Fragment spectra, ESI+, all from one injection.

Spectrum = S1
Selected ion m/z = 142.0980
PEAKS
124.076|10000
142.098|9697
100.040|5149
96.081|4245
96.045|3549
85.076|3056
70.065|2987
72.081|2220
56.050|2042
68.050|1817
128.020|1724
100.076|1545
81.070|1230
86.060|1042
Ion formula probably C6H12N3O+. Possibly formed in the source. Observed at 7.0 min.

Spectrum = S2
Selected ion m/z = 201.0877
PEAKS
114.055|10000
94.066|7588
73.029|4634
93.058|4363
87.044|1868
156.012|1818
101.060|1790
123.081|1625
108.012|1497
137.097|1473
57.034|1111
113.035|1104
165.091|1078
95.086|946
Ion formula probably C8H13N2O4+. Observed at 7.0 min.
Annotated peaks: 114.055 C5H8NO2+ loss of C3H5NO2; 113.035 C4H5N2O2+ loss of C4H8O2; 101.060 C5H9O2+; 95.086 C7H11+; 94.066 C6H8N+; 93.058 C6H7N+•; 87.044 C4H7O2+; 73.029 C3H5O2+; 57.034 C3H5O+

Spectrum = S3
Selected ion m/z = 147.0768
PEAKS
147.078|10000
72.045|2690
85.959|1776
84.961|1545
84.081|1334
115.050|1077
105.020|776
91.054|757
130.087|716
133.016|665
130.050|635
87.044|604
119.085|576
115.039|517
Likely formula C5H10N2O3 ([M+H]+, ion C5H11N2O3+). Observed at 7.1 min.

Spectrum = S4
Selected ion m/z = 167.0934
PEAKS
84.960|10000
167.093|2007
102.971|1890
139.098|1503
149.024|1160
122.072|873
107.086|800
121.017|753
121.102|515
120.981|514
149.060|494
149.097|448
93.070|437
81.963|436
Ion formula probably C7H11N4O+. Much of the strong signal is not assigned to this ion. Observed at 7.0 min.

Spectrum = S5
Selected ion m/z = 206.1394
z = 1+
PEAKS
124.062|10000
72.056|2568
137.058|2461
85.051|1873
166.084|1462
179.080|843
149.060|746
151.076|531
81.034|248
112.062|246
Low-mass fragments fit 72.056 C2H6N3+. No confident formula. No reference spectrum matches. Observed at 7.0 min.

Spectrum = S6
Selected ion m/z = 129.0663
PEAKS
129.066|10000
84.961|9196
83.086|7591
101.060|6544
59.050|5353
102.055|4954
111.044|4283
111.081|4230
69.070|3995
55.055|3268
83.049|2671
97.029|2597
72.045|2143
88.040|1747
Composition C5H9N2O2+; not identified further. Observed at 7.0 min.

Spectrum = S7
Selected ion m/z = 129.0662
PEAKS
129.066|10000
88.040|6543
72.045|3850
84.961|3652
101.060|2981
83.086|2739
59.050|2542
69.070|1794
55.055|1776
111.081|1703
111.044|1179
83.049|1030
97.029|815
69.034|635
Composition C5H9N2O2+; not identified further. Observed at 7.1 min.

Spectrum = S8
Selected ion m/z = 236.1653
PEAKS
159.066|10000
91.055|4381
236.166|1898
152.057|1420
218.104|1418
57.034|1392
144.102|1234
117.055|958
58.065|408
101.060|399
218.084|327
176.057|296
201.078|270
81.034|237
Ion formula probably C14H22NO2+. Observed at 7.0 min.

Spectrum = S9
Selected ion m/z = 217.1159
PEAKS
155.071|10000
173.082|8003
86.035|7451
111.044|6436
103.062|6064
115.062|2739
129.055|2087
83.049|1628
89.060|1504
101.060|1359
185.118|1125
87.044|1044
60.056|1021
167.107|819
Low-mass fragments fit 89.060 C4H9O2+. No confident formula. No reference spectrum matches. Observed at 7.0 min.

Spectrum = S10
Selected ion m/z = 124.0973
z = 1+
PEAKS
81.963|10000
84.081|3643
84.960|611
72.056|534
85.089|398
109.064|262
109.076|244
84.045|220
No confident formula. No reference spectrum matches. Observed at 7.1 min.

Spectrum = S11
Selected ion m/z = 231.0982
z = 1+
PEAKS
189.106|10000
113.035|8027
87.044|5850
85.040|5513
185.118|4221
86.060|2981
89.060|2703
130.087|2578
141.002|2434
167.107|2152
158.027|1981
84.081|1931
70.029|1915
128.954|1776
Composition C9H15N2O5+; not identified further. Observed at 7.0 min.
Annotated peaks: 130.087 C6H12NO2+; 113.035 C4H5N2O2+; 89.060 C4H9O2+; 87.044 C4H7O2+; 86.060 C4H8NO+; 85.040 C3H5N2O+; 84.081 C5H10N+; 70.029 C3H4NO+

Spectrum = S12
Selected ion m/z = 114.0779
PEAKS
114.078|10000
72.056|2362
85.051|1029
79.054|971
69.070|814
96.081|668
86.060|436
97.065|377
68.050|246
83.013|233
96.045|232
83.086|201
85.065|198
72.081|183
Likely formula C3H7N5 ([M+H]+, ion C3H8N5+). Observed at 7.1 min.

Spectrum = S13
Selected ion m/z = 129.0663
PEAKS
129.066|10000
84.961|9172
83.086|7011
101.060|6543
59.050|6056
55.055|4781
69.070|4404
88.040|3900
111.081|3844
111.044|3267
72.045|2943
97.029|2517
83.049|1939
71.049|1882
Composition C5H9N2O2+; not identified further. Observed at 7.1 min.

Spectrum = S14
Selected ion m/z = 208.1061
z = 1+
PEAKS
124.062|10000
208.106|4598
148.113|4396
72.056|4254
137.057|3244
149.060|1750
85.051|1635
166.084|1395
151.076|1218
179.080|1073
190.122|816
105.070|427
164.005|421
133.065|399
Low-mass fragments fit 72.056 C2H6N3+. No confident formula. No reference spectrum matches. Observed at 7.1 min.

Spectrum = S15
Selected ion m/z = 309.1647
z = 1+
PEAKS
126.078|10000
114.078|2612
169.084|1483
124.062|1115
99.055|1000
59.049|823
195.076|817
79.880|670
Low-mass fragments fit 99.055 C4H7N2O+, 59.049 C3H7O+. No confident formula. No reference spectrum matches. Observed at 7.1 min.

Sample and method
Mass spectrometer: Q Exactive
Preparation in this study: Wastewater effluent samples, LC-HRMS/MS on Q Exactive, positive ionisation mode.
Material: wastewater effluent
Method: positive mode LC-MS/MS Q Exactive
Project: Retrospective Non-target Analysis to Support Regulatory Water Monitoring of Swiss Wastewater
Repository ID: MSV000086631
